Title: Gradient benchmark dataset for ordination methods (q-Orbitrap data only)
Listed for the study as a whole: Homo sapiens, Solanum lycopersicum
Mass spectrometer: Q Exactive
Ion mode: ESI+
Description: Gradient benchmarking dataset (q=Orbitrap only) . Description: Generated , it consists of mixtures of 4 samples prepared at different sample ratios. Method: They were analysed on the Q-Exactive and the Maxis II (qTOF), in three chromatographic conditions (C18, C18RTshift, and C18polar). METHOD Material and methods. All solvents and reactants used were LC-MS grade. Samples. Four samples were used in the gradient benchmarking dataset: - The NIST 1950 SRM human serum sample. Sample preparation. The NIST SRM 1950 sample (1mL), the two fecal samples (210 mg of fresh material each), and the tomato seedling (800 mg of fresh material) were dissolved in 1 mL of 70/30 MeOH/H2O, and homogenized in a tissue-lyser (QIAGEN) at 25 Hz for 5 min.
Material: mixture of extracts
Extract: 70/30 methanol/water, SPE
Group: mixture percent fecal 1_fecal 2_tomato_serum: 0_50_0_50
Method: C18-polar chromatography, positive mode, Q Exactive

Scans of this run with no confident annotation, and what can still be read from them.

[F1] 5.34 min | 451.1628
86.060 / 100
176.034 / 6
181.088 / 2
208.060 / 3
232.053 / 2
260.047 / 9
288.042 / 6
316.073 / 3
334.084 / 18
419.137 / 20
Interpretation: Likely formula C22H27ClN2O6 ([M+H]+, ion C22H28ClN2O6+).
Assigned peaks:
- 419.137 = C21H24ClN2O5+ (loss of CH4O)
- 334.084 = C17H17ClNO4+
- 288.042 = C15H11ClNO3+
- 260.047 = C14H11ClNO2+
- 176.034 = C9H6NO3+
- 86.060 = C4H8NO+
Candidates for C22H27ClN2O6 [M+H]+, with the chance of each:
- 0.22 CCOC(=O)C1=C(COCCNC(C)=O)N=C(C)C(C(=O)OC)C1c1ccccc1Cl (in silico)
- 0.78 none of these

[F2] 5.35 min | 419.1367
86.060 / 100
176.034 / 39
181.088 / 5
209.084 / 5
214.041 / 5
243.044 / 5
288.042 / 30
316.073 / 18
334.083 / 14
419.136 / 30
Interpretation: Likely formula C21H23ClN2O5 ([M+H]+, ion C21H24ClN2O5+).
Assigned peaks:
- 419.136 = C21H24ClN2O5+ (precursor)
- 334.083 = C17H17ClNO4+ (loss of C4H7NO)
- 316.073 = C17H15ClNO3+
- 288.042 = C15H11ClNO3+
- 214.041 = C13H9ClN+
- 209.084 = C11H14ClN2+
- 176.034 = C9H6NO3+
- 86.060 = C4H8NO+

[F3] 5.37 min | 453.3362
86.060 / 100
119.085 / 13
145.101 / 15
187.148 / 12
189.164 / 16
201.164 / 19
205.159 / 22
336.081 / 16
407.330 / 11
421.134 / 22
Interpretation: The ion is C30H45O3+. Much of the strong signal is not assigned to this ion.

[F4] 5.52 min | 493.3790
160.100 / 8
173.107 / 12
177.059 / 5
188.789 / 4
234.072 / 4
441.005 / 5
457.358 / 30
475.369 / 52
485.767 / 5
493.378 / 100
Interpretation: Likely formula C32H48N2O2 ([M+H]+, ion C32H49N2O2+). Class: Steroids and steroid derivatives.
Assigned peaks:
- 493.378 = C32H49N2O2+ (precursor)
- 475.369 = C32H47N2O+ (loss of H2O)
- 457.358 = C32H45N2+ (loss of 2 H2O)
- 173.107 = C11H13N2+
- 160.100 = C10H12N2+•

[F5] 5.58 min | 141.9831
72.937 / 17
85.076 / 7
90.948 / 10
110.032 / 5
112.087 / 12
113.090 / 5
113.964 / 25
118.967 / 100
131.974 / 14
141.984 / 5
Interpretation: Likely inorganic or metal-containing ion.

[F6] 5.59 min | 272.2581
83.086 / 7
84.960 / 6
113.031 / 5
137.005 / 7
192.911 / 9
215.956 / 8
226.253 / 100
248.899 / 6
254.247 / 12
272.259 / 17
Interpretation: Likely formula C16H33NO2 ([M+H]+, ion C16H34NO2+). Class: Carboxylic acids and derivatives.
Assigned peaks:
- 272.259 = C16H34NO2+ (precursor)
- 254.247 = C16H32NO+ (loss of H2O)
- 226.253 = C15H32N+ (loss of CH2O2)
- 83.086 = C6H11+
Candidates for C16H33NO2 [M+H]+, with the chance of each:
- 0.16 2-(hexylamino)decanoic acid, CCCCCCCCC(NCCCCCC)C(=O)O
- 0.09 2-aminohexadecanoic acid, CCCCCCCCCCCCCCC(N)C(=O)O
- 0.75 none of these

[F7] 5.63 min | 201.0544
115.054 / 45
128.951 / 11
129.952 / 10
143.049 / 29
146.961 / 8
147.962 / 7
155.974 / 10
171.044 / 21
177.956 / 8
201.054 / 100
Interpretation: [M+H-H2O]+ of C12H10O4; probably Piperic Acid, O=C(O)C=CC=Cc1ccc2c(c1)OCO2 or a near isomer.
Assigned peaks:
- 201.054 = C12H9O3+ (precursor)
- 171.044 = C11H7O2+ (loss of CH2O)
- 143.049 = C10H7O+ (loss of C2H2O2)
- 115.054 = C9H7+ (loss of C3H2O3)
Candidates, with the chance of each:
- 0.34 Piperic Acid, O=C(O)C=CC=Cc1ccc2c(c1)OCO2 as [M+H-H2O]+
- 0.04 4-(1,3-benzodioxol-5-ylmethylidene)cyclobut-2-en-1-one, O=C1C=CC1=Cc1ccc2c(c1)OCO2 as [M+H]+
- 0.62 none of these

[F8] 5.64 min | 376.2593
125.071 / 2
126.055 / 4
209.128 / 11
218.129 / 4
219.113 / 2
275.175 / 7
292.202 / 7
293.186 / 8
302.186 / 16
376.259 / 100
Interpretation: [M+H]+ of C21H33N3O3; a weak lead is CC(C)(C)C(=O)Nc1cc(NC(=O)C(C)(C)C)cc(NC(=O)C(C)(C)C)c1 or something close to it. Class: Benzene and substituted derivatives.
Assigned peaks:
- 376.259 = C21H34N3O3+ (precursor)
- 302.186 = C17H24N3O2+ (loss of C4H10O)
- 293.186 = C16H25N2O3+ (loss of C5H9N)
- 292.202 = C16H26N3O2+ (loss of C5H8O)
- 275.175 = C16H23N2O2+
- 219.113 = C12H15N2O2+
- 218.129 = C12H16N3O+
- 209.128 = C11H17N2O2+
- 126.055 = C6H8NO2+
- 125.071 = C6H9N2O+
Candidates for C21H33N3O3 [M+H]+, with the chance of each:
- 0.41 CC(C)(C)C(=O)Nc1cc(NC(=O)C(C)(C)C)cc(NC(=O)C(C)(C)C)c1
- 0.59 none of these

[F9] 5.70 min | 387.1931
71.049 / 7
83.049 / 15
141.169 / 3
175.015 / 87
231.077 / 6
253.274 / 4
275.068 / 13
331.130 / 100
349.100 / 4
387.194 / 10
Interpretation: Best ion formula, uncertain: C21H27N2O5+.

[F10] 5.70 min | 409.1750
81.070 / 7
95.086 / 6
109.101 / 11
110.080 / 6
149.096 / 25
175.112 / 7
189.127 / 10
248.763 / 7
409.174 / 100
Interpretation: Best ion formula, uncertain: C21H26N2NaO5+. This ion alone may not settle the call.
Assigned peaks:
- 409.174 = C21H26N2NaO5+ (precursor)
- 189.127 = C13H17O+
- 175.112 = C12H15O+
- 149.096 = C10H13O+
- 109.101 = C8H13+
- 95.086 = C7H11+
- 81.070 = C6H9+

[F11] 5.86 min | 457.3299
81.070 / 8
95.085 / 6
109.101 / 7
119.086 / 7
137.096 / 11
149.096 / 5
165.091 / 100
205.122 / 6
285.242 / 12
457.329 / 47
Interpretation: Likely formula C29H44O4 ([M+H]+, ion C29H45O4+).
Assigned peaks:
- 457.329 = C29H45O4+ (precursor)
- 285.242 = C17H33O3+
- 205.122 = C13H17O2+
- 165.091 = C10H13O2+
- 149.096 = C10H13O+
- 137.096 = C9H13O+
- 119.086 = C9H11+
- 109.101 = C8H13+
- 95.085 = C7H11+
- 81.070 = C6H9+
Candidates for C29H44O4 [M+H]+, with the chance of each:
- 0.19 CC(=CCCC(C)=CCCC1(C)CCc2c(C)c(O)c(C)c(C)c2O1)CCC=C(CO)CO
- 0.07 CC(=CCCC1(C)CCc2c(C)c(O)c(C)c(C)c2O1)CCC=C(C)CCCC(C)C(=O)O (in silico)
- 0.74 none of these

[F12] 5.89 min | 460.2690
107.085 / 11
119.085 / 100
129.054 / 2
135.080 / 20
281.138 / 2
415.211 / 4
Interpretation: Candidate ion formulas, none certain: C26H38NO6+ (score 0.89, explains 100%). If C26H38NO6+: peaks explained: 415.211 C24H31O6+, 135.080 C9H11O+, 119.085 C9H11+, 107.085 C8H11+. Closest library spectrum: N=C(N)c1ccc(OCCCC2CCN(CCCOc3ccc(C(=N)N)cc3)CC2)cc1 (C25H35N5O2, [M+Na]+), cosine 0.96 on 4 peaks; too weak to name it.

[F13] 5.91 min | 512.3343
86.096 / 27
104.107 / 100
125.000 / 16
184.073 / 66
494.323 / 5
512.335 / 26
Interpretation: A weak lead: LPC 16:0;O, C24H50NO8P, [M+H]+.
Assigned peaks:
- 512.335 = C24H51NO8P+ (precursor)
- 494.323 = C24H49NO7P+ (loss of H2O)
- 184.073 = C5H15NO4P+
- 125.000 = C2H6O4P+
- 104.107 = C5H14NO+
- 86.096 = C5H12N+

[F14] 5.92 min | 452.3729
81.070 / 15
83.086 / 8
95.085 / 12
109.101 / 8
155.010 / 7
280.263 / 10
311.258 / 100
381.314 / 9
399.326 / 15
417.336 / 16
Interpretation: Likely formula C27H46O4 ([M+NH4]+, ion C27H50NO4+). Class: Steroids and steroid derivatives. A better scan would help confirm this.
Assigned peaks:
- 417.336 = C27H45O3+ (loss of H2O + NH3)
- 399.326 = C27H43O2+ (loss of 2 H2O + NH3)
- 381.314 = C27H41O+ (loss of H9NO3)
- 311.258 = C19H35O3+
- 280.263 = C18H34NO+
- 109.101 = C8H13+
- 95.085 = C7H11+
- 83.086 = C6H11+
- 81.070 = C6H9+

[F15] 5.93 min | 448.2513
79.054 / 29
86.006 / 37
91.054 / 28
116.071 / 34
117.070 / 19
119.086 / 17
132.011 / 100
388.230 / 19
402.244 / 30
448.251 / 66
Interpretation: Precursor loses C2H4O2 to 388.230. Candidate ion formulas, none certain: C25H38NO4S+ (score 0.82, explains 90%). If right, neutral C25H37NO4S, [M+H]+. If C25H38NO4S+: assigned ions: 388.230 C23H34NO2S+, 132.011 C4H6NO2S+, 119.086 C9H11+, 117.070 C9H9+, 116.071 C5H10NO2+, 91.054 C7H7+, 86.006 C3H4NS+, 79.054 C6H7+. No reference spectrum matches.

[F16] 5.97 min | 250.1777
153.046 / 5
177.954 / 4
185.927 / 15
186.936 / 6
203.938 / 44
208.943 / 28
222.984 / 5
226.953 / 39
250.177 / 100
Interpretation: Likely inorganic or metal-containing ion.

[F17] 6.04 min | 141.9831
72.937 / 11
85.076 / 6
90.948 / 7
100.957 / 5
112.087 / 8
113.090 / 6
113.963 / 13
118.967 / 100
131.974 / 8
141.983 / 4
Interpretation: Likely inorganic or metal-containing ion.

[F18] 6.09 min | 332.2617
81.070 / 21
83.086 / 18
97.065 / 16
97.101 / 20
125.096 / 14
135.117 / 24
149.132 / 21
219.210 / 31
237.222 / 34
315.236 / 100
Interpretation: Best ion formula, uncertain: C18H38NO2S+.
Assigned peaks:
- 315.236 = C18H35O2S+ (loss of NH3)
- 237.222 = C16H29O+ (loss of C2H9NOS)
- 219.210 = C16H27+
- 149.132 = C11H17+
- 135.117 = C10H15+
- 125.096 = C8H13O+
- 97.101 = C7H13+
- 97.065 = C6H9O+
- 83.086 = C6H11+
- 81.070 = C6H9+

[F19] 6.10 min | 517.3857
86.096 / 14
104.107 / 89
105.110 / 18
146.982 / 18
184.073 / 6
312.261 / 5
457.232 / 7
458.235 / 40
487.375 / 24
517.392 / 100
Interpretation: Precursor loses CH2O to 487.375. Low-mass fragments fit 104.107 C5H14NO+, 86.096 C5H12N+. Often a marker: 104.107 (choline); isomers are possible. No formula scored well. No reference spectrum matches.

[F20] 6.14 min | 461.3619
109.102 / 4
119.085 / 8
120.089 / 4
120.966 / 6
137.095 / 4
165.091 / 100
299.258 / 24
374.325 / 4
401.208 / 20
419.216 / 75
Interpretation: [M+H]+ of C29H48O4; a weak lead is 13'-carboxy-alpha-tocopherol, Cc1c(C)c2c(c(C)c1O)CCC(C)(CCCC(C)CCCC(C)CCCC(C)C(=O)O)O2 or something close to it.
Assigned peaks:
- 299.258 = C18H35O3+
- 165.091 = C10H13O2+
- 119.085 = C9H11+
- 109.102 = C8H13+
Candidates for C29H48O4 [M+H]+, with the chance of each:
- 0.50 13'-carboxy-alpha-tocopherol, Cc1c(C)c2c(c(C)c1O)CCC(C)(CCCC(C)CCCC(C)CCCC(C)C(=O)O)O2
- 0.50 none of these

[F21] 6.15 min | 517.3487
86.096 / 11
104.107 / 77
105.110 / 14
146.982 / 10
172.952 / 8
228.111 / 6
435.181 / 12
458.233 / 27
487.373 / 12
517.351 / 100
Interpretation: Low-mass fragments fit 104.107 C5H14NO+, 86.096 C5H12N+. Often a marker: 104.107 (choline); isomers are possible. No formula scored well. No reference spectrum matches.

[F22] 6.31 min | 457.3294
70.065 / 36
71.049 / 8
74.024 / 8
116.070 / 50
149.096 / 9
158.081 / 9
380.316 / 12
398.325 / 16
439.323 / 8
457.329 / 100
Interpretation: Low-mass fragments fit 158.081 C7H12NO3+, 149.096 C10H13O+, 116.070 C5H10NO2+, 74.024 C2H4NO2+, 71.049 C4H7O+, 70.065 C4H8N+. Often a marker: 70.065 (proline immonium); isomers are possible. No formula scored well. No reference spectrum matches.

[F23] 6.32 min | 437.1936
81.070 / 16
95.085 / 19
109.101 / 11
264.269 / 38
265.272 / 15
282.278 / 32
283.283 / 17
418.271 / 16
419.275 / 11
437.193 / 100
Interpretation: Low-mass fragments fit 109.101 C8H13+, 95.085 C7H11+, 81.070 C6H9+. No formula scored well. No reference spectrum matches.

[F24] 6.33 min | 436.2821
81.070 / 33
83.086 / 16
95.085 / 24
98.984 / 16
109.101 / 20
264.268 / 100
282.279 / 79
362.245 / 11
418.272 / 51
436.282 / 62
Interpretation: A weak lead: LPE O-16:2, C21H42NO6P, [M+H]+.
Assigned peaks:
- 436.282 = C21H43NO6P+ (precursor)
- 418.272 = C21H41NO5P+ (loss of H2O)
- 362.245 = C18H37NO4P+ (loss of C3H6O2)
- 282.279 = C18H36NO+
- 264.268 = C18H34N+
- 109.101 = C8H13+
- 98.984 = H4O4P+
- 95.085 = C7H11+
- 83.086 = C6H11+
- 81.070 = C6H9+

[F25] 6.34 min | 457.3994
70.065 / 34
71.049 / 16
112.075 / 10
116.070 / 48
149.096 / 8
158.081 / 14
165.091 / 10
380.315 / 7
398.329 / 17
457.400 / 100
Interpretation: Low-mass fragments fit 165.091 C10H13O2+, 158.081 C7H12NO3+, 149.096 C10H13O+, 116.070 C5H10NO2+, 112.075 C6H10NO+, 71.049 C4H7O+, 70.065 C4H8N+. Often a marker: 70.065 (proline immonium); isomers are possible. No formula scored well. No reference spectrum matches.

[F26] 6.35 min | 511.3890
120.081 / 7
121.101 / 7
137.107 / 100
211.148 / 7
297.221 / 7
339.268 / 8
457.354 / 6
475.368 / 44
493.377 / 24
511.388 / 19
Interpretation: [M+H]+ of C32H50N2O3; a weak lead is CC(CCC(=O)NCCNc1ccccc1)C1CCC2C3CCC4CC(O)CCC4(C)C3CC(O)C12C or something close to it. Class: Steroids and steroid derivatives.
Assigned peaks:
- 511.388 = C32H51N2O3+ (precursor)
- 475.368 = C32H47N2O+ (loss of 2 H2O)
- 339.268 = C24H35O+
- 297.221 = C21H29O+
- 211.148 = C16H19+
- 137.107 = C8H13N2+
- 121.101 = C9H13+
- 120.081 = C8H10N+

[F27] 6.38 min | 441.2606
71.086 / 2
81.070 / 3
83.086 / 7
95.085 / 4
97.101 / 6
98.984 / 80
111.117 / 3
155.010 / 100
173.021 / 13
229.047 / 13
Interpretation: Likely the lipid LPG O-14:1 (C20H41O8P, [M+H]+).
Assigned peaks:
- 229.047 = C6H14O7P+
- 173.021 = C3H10O6P+
- 155.010 = C3H8O5P+
- 98.984 = H4O4P+
- 97.101 = C7H13+
- 83.086 = C6H11+

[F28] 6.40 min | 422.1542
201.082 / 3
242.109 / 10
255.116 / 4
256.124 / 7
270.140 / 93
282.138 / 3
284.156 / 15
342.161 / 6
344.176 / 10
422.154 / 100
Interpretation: [M+H]+ of C20H24FN3O4S; a weak lead is CC(C)c1nc(N(C)S(C)(=O)=O)nc(-c2ccc(F)cc2)c1C=CC1OCCO1 or something close to it.
Assigned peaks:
- 422.154 = C20H25FN3O4S+ (precursor)
- 344.176 = C19H23FN3O2+ (loss of CH2O2S)
- 342.161 = C19H21FN3O2+ (loss of CH4O2S)
- 284.156 = C17H19FN3+
- 270.140 = C16H17FN3+
- 256.124 = C15H15FN3+
- 255.116 = C12H19N2O2S+
- 242.109 = C14H13FN3+

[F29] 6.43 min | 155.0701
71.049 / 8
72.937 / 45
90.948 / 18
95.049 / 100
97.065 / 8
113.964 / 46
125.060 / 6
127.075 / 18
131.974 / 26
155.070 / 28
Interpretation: The ion is C8H11O3+.

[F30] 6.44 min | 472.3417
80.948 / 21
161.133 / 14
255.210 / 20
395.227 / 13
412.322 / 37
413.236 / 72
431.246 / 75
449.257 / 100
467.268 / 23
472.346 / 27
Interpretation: Best ion formula, uncertain: C29H46NO4+. Much of the strong signal is not assigned to this ion.

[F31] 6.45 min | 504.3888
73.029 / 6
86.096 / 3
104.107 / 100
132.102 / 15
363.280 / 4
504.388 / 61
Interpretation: Low-mass fragments fit 132.102 C6H14NO2+, 104.107 C5H14NO+, 73.029 C3H5O2+. Often a marker: 104.107 (choline); isomers are possible. Candidate ion formulas, none certain: C27H54NO7+ (score 0.71, explains 71%). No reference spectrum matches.

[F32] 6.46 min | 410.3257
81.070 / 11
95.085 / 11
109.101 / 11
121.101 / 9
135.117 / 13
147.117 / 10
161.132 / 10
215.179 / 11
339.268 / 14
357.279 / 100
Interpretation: [M+NH4]+ of C24H40O4; probably Deoxycholic acid, CC(CCC(=O)O)C1CCC2C3CCC4CC(O)CCC4(C)C3CC(O)C12C or a near isomer. Class: Steroids and steroid derivatives.
Assigned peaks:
- 357.279 = C24H37O2+ (loss of 2 H2O + NH3)
- 339.268 = C24H35O+ (loss of H9NO3)
- 215.179 = C16H23+
- 161.132 = C12H17+
- 147.117 = C11H15+
- 135.117 = C10H15+
- 121.101 = C9H13+
- 109.101 = C8H13+
- 95.085 = C7H11+
- 81.070 = C6H9+
Candidates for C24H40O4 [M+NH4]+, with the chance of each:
- 0.20 Deoxycholic acid, CC(CCC(=O)O)C1CCC2C3CCC4CC(O)CCC4(C)C3CC(O)C12C
- 0.08 Hyodeoxycholic acid, CC(CCC(=O)O)C1CCC2C3CC(O)C4CC(O)CCC4(C)C3CCC12C
- 0.08 ChenoDeoxyCholic acid, CC(CCC(=O)O)C1CCC2C3C(O)CC4CC(O)CCC4(C)C3CCC12C
- 0.04 CC(CCC(=O)O)C1CCC2C3CCC4CC(O)CCC4(C)C3C(O)CC12C
- 0.04 11beta,12beta-Dihydroxy-5beta-cholan-24-oic Acid, CC(CCC(=O)O)C1CCC2C3CCC4CCCCC4(C)C3C(O)C(O)C12C
- 0.56 none of these

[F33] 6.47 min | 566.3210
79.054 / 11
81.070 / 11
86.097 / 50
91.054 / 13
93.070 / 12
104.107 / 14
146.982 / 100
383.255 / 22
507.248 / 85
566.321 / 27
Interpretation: Likely formula C28H50NO7P ([M+Na]+, ion C28H50NNaO7P+). Class: Glycerophospholipids.
Assigned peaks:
- 566.321 = C28H50NNaO7P+ (precursor)
- 507.248 = C25H41NaO7P+ (loss of C3H9N)
- 146.982 = C2H5NaO4P+
- 104.107 = C5H14NO+
- 93.070 = C7H9+
- 91.054 = C7H7+
- 86.097 = C5H12N+
- 81.070 = C6H9+
- 79.054 = C6H7+

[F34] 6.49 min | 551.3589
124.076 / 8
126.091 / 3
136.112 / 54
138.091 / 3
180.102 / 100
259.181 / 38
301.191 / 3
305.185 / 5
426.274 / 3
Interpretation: Low-mass fragments fit 136.112 C9H14N+, 124.076 C7H10NO+. Candidate ion formulas, none certain: C32H47N4O4+ (score 0.36, explains 100%). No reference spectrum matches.
